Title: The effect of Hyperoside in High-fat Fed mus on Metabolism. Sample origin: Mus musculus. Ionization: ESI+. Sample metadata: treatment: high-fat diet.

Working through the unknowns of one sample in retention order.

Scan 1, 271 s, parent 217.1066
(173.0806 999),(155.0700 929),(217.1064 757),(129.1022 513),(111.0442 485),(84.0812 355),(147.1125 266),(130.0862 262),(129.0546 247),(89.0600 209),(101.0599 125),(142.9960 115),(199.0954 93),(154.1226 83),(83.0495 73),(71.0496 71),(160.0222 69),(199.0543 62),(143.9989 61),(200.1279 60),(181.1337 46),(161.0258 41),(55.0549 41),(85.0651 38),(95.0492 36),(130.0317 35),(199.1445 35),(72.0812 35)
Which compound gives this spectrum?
Fragments with one fitting formula: 173.0806 C8H13O4+, 155.0700 C8H11O3+, 154.1226 C9H16NO+, 147.1125 C6H15N2O2+, 129.0546 C6H9O3+, 111.0442 C6H7O2+, 101.0599 C5H9O2+, 89.0600 C4H9O2+, 84.0812 C5H10N+, 83.0495 C5H7O+, 71.0496 C4H7O+. Possible markers: 89.0600 (polyethylene glycol unit), 84.0812 (lysine or pipecolate immonium). No formula scored well. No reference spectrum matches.

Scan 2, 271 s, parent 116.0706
(70.0657 999) = C4H8N+ pyrrolinium (proline/pyrrolidine immonium),(116.0707 432) = C5H10NO2+ precursor,(93.0370 111),(74.0606 53) = C3H8NO+ (C2H2O lost),(98.0603 39),(88.0761 35),(71.0497 29),(75.0266 21)
Annotation?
[M+H]+ of C5H9NO2, probably Proline, O=C(O)C1CCCN1. Class: Carboxylic acids and derivatives.
Possible structures for C5H9NO2 [M+H]+ (probability): Proline, O=C(O)C1CCCN1 88%; something else 12%

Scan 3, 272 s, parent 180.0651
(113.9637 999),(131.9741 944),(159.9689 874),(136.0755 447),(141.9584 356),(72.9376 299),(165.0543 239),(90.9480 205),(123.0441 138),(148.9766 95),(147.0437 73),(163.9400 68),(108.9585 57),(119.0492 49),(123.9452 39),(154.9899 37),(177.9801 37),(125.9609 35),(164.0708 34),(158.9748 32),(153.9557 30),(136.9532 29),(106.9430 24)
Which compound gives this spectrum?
Reads as inorganic or metal-containing ion.

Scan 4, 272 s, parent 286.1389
(199.1075 999) = C9H15N2O3+ (C3H5NO2 lost),(116.0707 963) = C5H10NO2+,(143.0814 708) = C6H11N2O2+,(57.0706 634) = C4H9+,(171.0765 461) = C7H11N2O3+,(71.0861 423) = C5H11+,(85.1016 208) = C6H13+,(69.0704 207) = C5H9+,(173.0917 197) = C7H13N2O3+,(83.0859 164) = C6H11+,(89.0601 160) = C4H9O2+,(81.0702 153) = C6H9+,(103.0759 140) = C5H11O2+,(257.9925 135),(70.0656 89) = C4H8N+,(97.1016 62) = C7H13+,(286.1391 59) = C12H20N3O5+ precursor,(216.9911 56),(95.0861 55) = C7H11+,(86.1046 54),(84.0812 53) = C5H10N+,(86.0607 52) = C4H8NO+,(244.9852 48),(107.0861 48) = C8H11+,(117.0911 47) = C6H13O2+,(55.0549 45) = C4H7+,(109.1011 42) = C8H13+,(97.0649 41) = C6H9O+
Which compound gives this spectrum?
Likely formula C12H19N3O5 ([M+H]+, ion C12H20N3O5+).
Possible structures (probability): CC=C(NC(=O)C(N)CO)C(=O)N1CCCC1C(=O)O as [M+H]+ (in silico) 6%; Ser-Thr-Pro, CC(O)C(NC(=O)C(N)CO)C(=O)N1CCCC1C(=O)O as [M+H-H2O]+ 6%; something else 88%

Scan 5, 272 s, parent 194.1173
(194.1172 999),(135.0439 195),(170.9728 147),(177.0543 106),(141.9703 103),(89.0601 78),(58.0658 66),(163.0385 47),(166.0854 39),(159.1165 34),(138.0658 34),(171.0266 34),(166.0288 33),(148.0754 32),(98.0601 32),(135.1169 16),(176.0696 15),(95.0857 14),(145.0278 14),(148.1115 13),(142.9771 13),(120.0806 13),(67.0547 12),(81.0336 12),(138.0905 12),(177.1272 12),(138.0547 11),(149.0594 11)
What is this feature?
Likely formula C11H15NO2 ([M+H]+, ion C11H16NO2+).

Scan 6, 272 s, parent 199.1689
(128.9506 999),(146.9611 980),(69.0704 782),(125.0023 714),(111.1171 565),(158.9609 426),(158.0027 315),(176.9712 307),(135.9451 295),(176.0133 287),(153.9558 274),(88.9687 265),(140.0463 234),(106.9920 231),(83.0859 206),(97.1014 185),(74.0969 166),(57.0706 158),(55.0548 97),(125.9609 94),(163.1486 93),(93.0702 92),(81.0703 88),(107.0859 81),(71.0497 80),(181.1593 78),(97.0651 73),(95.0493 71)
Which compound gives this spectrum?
Likely formula C12H22O2 ([M+H]+, ion C12H23O2+).

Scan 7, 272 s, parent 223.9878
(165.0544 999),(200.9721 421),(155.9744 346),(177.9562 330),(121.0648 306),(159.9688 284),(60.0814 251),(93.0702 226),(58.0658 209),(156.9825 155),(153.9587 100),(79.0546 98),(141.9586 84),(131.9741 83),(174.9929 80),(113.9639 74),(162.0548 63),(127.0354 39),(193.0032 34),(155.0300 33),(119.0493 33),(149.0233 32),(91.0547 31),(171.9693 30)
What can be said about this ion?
No formula scored well. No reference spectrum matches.

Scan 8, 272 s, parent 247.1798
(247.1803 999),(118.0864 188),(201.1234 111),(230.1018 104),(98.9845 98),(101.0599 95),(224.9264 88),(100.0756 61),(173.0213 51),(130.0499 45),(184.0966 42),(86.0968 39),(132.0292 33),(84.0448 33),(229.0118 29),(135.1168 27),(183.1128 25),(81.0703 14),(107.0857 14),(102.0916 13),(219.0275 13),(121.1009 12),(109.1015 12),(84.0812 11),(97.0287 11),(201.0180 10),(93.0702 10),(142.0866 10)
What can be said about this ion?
Fragments with one fitting formula: 135.1168 C10H15+, 121.1009 C9H13+, 109.1015 C8H13+, 107.0857 C8H11+, 102.0916 C5H12NO+, 100.0756 C5H10NO+, 93.0702 C7H9+, 86.0968 C5H12N+, 84.0812 C5H10N+, 84.0448 C4H6NO+, 81.0703 C6H9+. Possible markers: 86.0968 (leucine or isoleucine immonium), 84.0448 (glutamate or glutamine fragment). No formula scored well. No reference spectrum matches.
